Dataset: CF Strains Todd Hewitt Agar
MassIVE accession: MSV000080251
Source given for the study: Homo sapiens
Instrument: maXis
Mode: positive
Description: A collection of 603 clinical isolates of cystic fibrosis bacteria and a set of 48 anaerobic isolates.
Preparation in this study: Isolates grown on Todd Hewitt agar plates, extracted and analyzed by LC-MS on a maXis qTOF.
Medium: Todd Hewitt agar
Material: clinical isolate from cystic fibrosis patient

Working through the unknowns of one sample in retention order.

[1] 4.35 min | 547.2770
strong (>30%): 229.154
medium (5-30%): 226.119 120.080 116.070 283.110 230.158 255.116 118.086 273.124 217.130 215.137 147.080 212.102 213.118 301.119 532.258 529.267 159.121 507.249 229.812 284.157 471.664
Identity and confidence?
By mass alone: 118.086 C5H12NO2+, 116.070 C5H10NO2+.

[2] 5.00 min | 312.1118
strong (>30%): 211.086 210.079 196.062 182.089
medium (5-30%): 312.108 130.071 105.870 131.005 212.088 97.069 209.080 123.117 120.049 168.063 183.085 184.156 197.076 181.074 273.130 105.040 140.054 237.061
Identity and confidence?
By mass alone: 123.117 C9H15+.

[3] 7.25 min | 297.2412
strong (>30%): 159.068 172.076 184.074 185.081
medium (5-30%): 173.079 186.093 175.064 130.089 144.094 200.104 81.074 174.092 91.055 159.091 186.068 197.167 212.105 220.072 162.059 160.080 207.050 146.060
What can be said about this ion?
By mass alone: 91.055 C7H7+.

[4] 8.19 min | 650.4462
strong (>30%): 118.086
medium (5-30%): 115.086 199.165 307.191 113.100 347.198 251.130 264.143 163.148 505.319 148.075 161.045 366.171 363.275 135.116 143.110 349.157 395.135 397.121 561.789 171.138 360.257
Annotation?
By mass alone: 163.148 C12H19+, 118.086 C5H12NO2+, 115.086 C5H11N2O+.

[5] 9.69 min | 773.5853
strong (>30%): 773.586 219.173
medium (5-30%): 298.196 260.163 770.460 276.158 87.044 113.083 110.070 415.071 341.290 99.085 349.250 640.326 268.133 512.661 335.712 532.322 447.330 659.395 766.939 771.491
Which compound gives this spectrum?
By mass alone: 87.044 C4H7O2+.
